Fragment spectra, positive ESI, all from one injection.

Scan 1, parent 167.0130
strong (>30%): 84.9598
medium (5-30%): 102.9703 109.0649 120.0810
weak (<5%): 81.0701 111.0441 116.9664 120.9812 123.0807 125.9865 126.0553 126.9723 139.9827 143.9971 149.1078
Likely calcium adduct ion: CaC5H7N2O2+. RT = 2.0 min

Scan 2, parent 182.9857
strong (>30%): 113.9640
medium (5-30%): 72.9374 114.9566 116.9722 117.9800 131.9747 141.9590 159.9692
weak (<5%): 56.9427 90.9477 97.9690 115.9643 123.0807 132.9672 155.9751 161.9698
Likely inorganic or metal-containing ion. RT = 1.9 min

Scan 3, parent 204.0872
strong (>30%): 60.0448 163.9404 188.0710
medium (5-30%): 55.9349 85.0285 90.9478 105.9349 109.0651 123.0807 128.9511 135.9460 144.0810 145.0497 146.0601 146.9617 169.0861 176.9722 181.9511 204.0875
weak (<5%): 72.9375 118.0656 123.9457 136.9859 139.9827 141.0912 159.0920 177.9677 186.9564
Composition C8H14NO5+; not identified further. This scan alone may not settle the call. RT = 1.8 min

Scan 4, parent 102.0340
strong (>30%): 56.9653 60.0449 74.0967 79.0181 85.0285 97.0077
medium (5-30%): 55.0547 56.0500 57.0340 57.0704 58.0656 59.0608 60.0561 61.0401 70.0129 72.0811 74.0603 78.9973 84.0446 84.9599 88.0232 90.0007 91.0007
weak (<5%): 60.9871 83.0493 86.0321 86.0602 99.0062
Unassigned. RT = 2.0 min

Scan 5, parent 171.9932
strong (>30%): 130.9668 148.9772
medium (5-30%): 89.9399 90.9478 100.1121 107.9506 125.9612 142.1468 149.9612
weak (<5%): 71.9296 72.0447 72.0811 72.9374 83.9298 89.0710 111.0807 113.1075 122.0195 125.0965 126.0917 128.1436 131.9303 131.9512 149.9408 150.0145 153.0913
Likely inorganic or metal-containing ion. RT = 2.0 min

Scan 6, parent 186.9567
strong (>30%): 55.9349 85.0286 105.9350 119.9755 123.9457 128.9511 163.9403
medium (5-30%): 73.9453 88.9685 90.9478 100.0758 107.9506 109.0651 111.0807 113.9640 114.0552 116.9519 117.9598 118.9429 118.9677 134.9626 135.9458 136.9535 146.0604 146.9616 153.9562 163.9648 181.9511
Likely inorganic or metal-containing ion. RT = 2.0 min

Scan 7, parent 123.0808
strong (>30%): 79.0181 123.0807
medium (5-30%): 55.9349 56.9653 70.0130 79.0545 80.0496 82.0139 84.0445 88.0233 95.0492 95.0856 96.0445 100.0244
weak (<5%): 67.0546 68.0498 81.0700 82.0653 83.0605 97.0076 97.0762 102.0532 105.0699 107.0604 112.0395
Fragments: 95.0856 C7H11+, 95.0492 C6H7O+, 79.0181 C5H3O+. C8H11O+; most likely C8H10O as [M+H]+. No structure assigned. RT = 2.1 min

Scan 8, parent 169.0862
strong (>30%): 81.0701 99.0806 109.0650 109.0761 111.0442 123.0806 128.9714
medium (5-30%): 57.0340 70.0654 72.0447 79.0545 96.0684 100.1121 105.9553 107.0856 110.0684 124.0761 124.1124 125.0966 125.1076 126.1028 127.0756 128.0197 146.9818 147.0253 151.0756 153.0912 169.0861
Assigned ions: 111.0442 C6H7O2+, 109.0650 C7H9O+, 99.0806 C6H11O+, 81.0701 C6H9+. C9H13O3+; most likely C9H12O3 as [M+H]+. No structure assigned. RT = 2.0 min.
Possible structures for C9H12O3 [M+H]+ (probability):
0.07 Epoxyoxophorone, CC1(C)CC(=O)C2OC2(C)C1=O
0.04 4,4-dimethyl-3-(2-oxopropylidene)oxolan-2-one, CC(=O)C=C1C(=O)OCC1(C)C
0.03 8-methyl-4,6,7,8-tetrahydro-3H-pyrano[3,2-b]pyran-2-one, CC1CCOC2=C1OC(=O)CC2
0.86 something else

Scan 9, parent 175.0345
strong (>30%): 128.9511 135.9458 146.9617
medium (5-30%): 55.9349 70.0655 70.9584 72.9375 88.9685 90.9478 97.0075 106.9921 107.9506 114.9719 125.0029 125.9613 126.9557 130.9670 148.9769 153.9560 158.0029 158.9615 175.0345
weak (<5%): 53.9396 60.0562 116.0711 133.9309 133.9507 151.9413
Likely inorganic or metal-containing ion. RT = 2.1 min

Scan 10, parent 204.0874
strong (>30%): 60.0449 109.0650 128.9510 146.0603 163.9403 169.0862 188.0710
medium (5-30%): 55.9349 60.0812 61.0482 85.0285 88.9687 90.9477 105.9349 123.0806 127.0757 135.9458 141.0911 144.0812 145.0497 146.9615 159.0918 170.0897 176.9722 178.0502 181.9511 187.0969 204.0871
Low-mass fragments fit 145.0497 C6H9O4+, 141.0911 C8H13O2+, 85.0285 C4H5O2+, 60.0812 C3H10N+, 60.0449 C2H6NO+. Possible markers: 85.0285 (the acylcarnitine marker). RT = 2.0 min

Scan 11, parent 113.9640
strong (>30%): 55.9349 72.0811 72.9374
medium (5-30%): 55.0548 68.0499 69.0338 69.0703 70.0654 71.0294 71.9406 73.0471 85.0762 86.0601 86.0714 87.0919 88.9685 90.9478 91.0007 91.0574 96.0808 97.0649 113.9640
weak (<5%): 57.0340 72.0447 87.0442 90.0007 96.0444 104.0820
Likely iron adduct ion: FeC2H4NO+. This scan alone may not settle the call. RT = 2.0 min

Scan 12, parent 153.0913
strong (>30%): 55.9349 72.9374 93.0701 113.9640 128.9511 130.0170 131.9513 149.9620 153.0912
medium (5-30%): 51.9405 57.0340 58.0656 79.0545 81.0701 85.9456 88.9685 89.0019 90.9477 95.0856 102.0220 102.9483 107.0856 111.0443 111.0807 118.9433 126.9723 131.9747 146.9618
Main product ions: 111.0807 C7H11O+, 93.0701 C7H9+, 57.0340 C3H5O+. C9H13O2+; most likely C9H12O2 as [M+H]+. No structure assigned. Much of the strong signal is not assigned to this ion. RT = 1.9 min

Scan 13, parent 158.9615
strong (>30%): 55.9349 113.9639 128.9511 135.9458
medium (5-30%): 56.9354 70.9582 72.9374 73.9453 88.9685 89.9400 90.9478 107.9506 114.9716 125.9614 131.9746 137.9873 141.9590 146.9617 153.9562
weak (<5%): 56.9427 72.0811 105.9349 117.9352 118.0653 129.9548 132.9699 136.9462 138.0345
Likely inorganic or metal-containing ion. RT = 1.8 min

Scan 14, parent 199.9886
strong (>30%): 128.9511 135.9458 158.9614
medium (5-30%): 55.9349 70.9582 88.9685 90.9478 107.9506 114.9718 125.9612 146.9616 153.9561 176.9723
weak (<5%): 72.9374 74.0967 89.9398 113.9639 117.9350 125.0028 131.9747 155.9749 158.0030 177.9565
Likely inorganic or metal-containing ion. RT = 1.9 min

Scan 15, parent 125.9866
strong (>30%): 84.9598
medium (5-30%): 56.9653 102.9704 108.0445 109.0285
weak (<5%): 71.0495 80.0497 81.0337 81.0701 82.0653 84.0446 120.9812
Likely calcium adduct ion: CaC3H4NO2+. RT = 2.0 min

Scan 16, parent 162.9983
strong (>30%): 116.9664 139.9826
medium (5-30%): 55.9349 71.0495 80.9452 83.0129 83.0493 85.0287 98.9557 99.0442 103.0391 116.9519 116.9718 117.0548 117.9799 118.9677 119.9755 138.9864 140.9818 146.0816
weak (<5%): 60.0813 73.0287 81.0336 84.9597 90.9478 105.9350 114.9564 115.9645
Likely inorganic or metal-containing ion. This scan alone may not settle the call. RT = 2.1 min

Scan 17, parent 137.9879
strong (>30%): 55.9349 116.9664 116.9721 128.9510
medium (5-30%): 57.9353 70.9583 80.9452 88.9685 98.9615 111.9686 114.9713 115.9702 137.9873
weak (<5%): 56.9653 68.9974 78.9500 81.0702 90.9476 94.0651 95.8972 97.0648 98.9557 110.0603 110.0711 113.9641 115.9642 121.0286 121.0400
Likely inorganic or metal-containing ion. RT = 1.9 min

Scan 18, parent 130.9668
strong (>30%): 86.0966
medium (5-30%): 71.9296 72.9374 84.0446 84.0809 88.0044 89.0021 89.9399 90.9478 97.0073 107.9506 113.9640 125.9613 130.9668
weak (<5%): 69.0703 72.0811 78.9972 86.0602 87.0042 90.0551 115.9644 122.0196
Likely iron adduct ion: FeC2H5NO2+. This scan alone may not settle the call. RT = 1.9 min

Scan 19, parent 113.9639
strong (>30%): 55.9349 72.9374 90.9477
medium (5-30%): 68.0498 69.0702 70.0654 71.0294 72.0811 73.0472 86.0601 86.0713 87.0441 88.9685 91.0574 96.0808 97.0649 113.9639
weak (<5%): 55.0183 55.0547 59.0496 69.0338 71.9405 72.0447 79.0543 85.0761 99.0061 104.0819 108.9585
Likely iron adduct ion: FeC2H4NO+. RT = 1.8 min

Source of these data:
Species: Homo sapiens
Mass spectrometer: Q Exactive
Study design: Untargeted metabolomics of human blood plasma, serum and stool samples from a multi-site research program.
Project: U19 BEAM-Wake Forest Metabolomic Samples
